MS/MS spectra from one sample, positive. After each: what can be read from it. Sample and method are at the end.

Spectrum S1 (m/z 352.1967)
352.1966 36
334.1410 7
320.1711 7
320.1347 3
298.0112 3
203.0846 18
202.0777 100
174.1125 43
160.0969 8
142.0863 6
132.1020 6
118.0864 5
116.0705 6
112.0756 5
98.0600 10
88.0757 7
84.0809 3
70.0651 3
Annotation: Ion C15H30NO8+, likely [M+H]+ of C15H29NO8; structure open. Eluted at 1.6 min.

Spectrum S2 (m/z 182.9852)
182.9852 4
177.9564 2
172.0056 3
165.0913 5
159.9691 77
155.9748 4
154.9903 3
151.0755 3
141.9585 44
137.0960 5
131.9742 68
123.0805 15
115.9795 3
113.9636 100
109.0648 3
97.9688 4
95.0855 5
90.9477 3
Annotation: Reads as inorganic or metal-containing ion. This scan alone may not settle the call. (p = 0.78). Eluted at 1.6 min.

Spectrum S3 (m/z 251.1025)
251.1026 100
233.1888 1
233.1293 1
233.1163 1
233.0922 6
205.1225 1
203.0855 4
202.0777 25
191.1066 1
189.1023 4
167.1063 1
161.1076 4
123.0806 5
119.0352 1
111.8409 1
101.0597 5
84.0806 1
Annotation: Best ion formula, uncertain: C12H15N2O4+. This spectrum alone may not be enough to confirm it. Eluted at 1.6 min.

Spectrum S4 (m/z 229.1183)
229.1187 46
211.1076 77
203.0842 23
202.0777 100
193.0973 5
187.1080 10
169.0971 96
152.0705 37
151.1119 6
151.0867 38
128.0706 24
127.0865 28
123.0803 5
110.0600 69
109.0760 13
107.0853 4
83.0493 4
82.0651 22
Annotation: Ion formula C10H17N2O4+; adduct and structure open. (p = 1.00). Eluted at 1.6 min.
Peak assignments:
- 229.1187: C10H17N2O4+ precursor
- 211.1076: C10H15N2O3+ (H2O lost)
- 193.0973: C10H13N2O2+ (2 H2O lost)
- 187.1080: C8H15N2O3+ (C2H2O lost)
- 169.0971: C8H13N2O2+ (C2H4O2 lost)
- 152.0705: C8H10NO2+ (C2H7NO2 lost)
- 151.0867: C8H11N2O+ (C2H6O3 lost)
- 128.0706: C6H10NO2+ (C4H7NO2 lost)
- 127.0865: C6H11N2O+ (C4H6O3 lost)
- 110.0600: C6H8NO+ (C4H9NO3 lost)
- 109.0760: C6H9N2+ (C4H8O4 lost)
- 107.0853: C8H11+ (C2H6N2O4 lost)
- 83.0493: C5H7O+ (C5H10N2O3 lost)
- 82.0651: C5H8N+ (C5H9NO4 lost)
Candidates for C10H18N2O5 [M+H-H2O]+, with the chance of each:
- 5% CC(=O)NC1C(O)OC(C)C(O)C1NC(C)=O
- 5% 2,4-diacetamido-2,4,6-trideoxy-altrose, CC(=O)NC1C(C)OC(O)C(NC(C)=O)C1O
- 90% other

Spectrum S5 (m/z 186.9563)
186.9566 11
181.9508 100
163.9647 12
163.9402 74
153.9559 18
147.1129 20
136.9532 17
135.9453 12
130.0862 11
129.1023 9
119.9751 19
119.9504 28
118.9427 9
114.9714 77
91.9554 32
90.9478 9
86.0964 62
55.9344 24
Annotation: Reads as inorganic or metal-containing ion. (p = 0.80). Eluted at 1.6 min.

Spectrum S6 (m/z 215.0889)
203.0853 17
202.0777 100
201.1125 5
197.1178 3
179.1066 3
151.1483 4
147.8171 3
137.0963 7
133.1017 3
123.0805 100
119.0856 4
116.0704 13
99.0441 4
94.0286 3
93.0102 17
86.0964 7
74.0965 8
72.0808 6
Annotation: By mass alone: 72.0808 C4H10N+. No confident formula. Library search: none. Eluted at 1.6 min.

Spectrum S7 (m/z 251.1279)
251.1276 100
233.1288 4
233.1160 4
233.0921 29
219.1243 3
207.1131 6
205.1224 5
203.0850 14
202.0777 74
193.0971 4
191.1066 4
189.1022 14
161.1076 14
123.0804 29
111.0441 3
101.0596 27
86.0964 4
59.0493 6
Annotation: Best ion formula, uncertain: C14H19O4+. Eluted at 1.6 min.

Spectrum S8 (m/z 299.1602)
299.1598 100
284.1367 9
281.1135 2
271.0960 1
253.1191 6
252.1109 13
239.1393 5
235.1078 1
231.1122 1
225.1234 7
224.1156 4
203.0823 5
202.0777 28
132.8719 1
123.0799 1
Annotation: Best ion formula, uncertain: C14H23N2O5+. This spectrum alone may not be enough to confirm it. (p = 0.57). Eluted at 1.6 min.
Peak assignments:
- 299.1598: C14H23N2O5+ precursor
- 284.1367: C13H20N2O5+•
- 253.1191: C12H17N2O4+ (C2H6O lost)
- 252.1109: C12H16N2O4+•
- 239.1393: C12H19N2O3+ (C2H4O2 lost)
- 235.1078: C12H15N2O3+ (C2H8O2 lost)
- 231.1122: C13H15N2O2+ (CH8O3 lost)
- 225.1234: C11H17N2O3+ (C3H6O2 lost)
- 224.1156: C11H16N2O3+•

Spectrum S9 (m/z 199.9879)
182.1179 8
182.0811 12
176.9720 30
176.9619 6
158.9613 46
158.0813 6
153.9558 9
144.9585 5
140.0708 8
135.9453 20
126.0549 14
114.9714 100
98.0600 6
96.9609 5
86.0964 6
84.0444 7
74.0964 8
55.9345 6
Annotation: Reads as iron adduct ion (FeC5H8N2O3+). (p = 0.91). Eluted at 1.7 min.

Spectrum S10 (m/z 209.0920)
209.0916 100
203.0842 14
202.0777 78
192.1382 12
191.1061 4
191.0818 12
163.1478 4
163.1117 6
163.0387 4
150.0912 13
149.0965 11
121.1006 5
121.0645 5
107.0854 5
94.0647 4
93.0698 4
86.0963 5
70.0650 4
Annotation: Ion formula C10H13N2O3+; adduct and structure open. This scan alone may not settle the call. Eluted at 1.7 min.

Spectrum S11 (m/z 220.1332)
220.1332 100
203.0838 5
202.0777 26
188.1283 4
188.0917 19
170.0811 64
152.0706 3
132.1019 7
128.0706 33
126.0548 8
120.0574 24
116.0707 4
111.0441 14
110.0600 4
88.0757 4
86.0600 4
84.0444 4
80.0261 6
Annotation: Ion C13H18NO2+, likely [M+H]+ of C13H17NO2; structure open. Eluted at 1.7 min.

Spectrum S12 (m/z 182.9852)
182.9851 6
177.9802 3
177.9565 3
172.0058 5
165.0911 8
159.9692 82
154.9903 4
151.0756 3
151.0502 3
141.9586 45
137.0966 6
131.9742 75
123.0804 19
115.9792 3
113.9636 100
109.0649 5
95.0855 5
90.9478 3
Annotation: Reads as inorganic or metal-containing ion. This scan alone may not settle the call. (p = 0.78). Eluted at 1.7 min.

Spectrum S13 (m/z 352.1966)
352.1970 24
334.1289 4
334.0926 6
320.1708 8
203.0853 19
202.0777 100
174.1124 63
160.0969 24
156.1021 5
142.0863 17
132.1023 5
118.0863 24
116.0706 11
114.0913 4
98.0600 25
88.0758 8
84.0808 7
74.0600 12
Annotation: Ion C15H30NO8+, likely [M+H]+ of C15H29NO8; structure open. (p = 0.75). Eluted at 1.7 min.
Peak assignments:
- 352.1970: C15H30NO8+ precursor
- 320.1708: C14H26NO7+ (CH4O lost)
- 174.1124: C8H16NO3+ (C7H14O5 lost)
- 160.0969: C7H14NO3+ (C8H16O5 lost)
- 156.1021: C8H14NO2+ (C7H16O6 lost)
- 142.0863: C7H12NO2+
- 132.1023: C6H14NO2+
- 118.0863: C5H12NO2+
- 116.0706: C5H10NO2+
- 114.0913: C6H12NO+
- 98.0600: C5H8NO+
- 88.0758: C4H10NO+
- 84.0808: C5H10N+
- 74.0600: C3H8NO+

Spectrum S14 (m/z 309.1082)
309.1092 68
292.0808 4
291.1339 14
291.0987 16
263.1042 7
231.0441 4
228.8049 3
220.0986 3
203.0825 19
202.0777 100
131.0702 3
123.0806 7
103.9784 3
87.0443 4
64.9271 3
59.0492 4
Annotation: Best ion formula, uncertain: C14H17N2O6+. This spectrum alone may not be enough to confirm it. Eluted at 1.7 min.

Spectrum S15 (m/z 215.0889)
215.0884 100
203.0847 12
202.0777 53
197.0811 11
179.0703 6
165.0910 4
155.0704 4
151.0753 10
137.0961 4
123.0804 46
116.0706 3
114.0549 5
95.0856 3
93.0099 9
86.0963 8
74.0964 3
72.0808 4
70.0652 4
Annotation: By mass alone: 72.0808 C4H10N+, 70.0652 C4H8N+. No confident formula. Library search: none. Eluted at 1.7 min.

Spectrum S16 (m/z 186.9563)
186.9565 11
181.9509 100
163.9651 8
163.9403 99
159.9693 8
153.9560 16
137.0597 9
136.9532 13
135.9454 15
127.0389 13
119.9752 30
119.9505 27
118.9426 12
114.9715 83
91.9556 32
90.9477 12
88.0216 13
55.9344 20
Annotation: Reads as inorganic or metal-containing ion. (p = 0.80). Eluted at 1.7 min.

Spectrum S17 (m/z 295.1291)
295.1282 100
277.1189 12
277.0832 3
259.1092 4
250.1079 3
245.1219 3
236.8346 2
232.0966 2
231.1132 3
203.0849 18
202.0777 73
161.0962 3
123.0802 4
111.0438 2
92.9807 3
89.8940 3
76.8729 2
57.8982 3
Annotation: Neutral losses: H2O to 277.1189. No confident formula. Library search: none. Eluted at 1.7 min.

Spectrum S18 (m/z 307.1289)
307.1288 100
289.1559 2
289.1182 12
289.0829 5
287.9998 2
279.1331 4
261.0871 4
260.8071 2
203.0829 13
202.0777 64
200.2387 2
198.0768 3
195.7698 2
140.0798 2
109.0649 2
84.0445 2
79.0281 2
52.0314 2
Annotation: Best ion formula, uncertain: C15H19N2O5+. This spectrum alone may not be enough to confirm it. Eluted at 1.7 min.

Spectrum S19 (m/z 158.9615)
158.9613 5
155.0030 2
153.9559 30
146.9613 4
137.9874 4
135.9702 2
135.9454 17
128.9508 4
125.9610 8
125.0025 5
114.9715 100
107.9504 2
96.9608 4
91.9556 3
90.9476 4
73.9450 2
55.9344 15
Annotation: Reads as inorganic or metal-containing ion. (p = 0.80). Eluted at 1.7 min.

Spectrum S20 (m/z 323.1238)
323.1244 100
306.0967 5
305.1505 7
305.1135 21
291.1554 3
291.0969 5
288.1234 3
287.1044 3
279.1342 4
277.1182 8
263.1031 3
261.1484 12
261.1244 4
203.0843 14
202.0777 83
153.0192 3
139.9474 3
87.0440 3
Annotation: Best ion formula, uncertain: C15H19N2O6+. This spectrum alone may not be enough to confirm it. Eluted at 1.7 min.

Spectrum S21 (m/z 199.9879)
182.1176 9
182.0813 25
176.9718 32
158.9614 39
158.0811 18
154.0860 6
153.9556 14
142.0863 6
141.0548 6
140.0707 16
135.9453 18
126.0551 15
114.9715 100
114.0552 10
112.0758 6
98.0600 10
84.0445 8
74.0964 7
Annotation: Reads as iron adduct ion (FeC5H8N2O3+). (p = 0.91). Eluted at 1.7 min.

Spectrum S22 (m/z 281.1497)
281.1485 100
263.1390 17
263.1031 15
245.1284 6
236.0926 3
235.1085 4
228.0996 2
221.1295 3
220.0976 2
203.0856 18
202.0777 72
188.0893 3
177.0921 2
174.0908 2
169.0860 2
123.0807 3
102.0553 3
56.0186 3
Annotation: Best ion formula, uncertain: C14H21N2O4+. This scan alone may not settle the call. Eluted at 1.8 min.

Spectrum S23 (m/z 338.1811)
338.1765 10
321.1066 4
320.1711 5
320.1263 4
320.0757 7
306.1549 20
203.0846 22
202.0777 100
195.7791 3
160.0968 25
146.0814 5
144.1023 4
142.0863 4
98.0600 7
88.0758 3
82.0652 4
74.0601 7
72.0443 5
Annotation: Ion C14H28NO8+, likely [M+H]+ of C14H27NO8; structure open. Eluted at 1.8 min.

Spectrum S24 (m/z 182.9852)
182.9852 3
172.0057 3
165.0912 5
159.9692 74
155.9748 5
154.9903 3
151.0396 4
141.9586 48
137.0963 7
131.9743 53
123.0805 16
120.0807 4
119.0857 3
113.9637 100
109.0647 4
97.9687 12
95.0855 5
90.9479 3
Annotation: Reads as inorganic or metal-containing ion. This scan alone may not settle the call. (p = 0.78). Eluted at 1.8 min.

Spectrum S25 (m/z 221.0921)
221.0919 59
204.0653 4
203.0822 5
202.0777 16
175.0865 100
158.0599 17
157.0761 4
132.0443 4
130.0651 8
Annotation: Tentatively Oxindolylalanine, NC(CC1C(=O)Nc2ccccc21)C(=O)O (C11H12N2O3, [M+H]+). (p = 0.63). Eluted at 1.8 min.
Peak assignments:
- 221.0919: C11H13N2O3+ precursor
- 204.0653: C11H10NO3+ (NH3 lost)
- 175.0865: C10H11N2O+ (CH2O2 lost)
- 158.0599: C10H8NO+ (CH5NO2 lost)
- 130.0651: C9H8N+ (C2H5NO3 lost)
Candidates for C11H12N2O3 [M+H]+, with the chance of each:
- 63% Oxindolylalanine, NC(CC1C(=O)Nc2ccccc21)C(=O)O
- 4% O=C(O)C1CC2c3ccccc3NOC2N1
- 4% 2-(3-amino-2-oxo-3,4-dihydro-1H-quinolin-4-yl)acetic acid, NC1C(=O)Nc2ccccc2C1CC(=O)O
- 3% O=C(O)C1CC2(O)c3ccccc3NC2N1
- 26% other

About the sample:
Listed for the study as a whole: Synechococcus, environmental samples
Instrument: Orbitrap Exploris 480
Preparation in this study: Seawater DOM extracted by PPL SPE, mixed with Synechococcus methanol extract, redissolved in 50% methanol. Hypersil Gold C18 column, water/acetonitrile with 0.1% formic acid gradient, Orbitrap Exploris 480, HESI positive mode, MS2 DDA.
Material: DOM extract with low algal extract (5 ug)
Method: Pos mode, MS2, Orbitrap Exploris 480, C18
Dataset: DOM Interlab Ring Trial LCMS - Lab 26
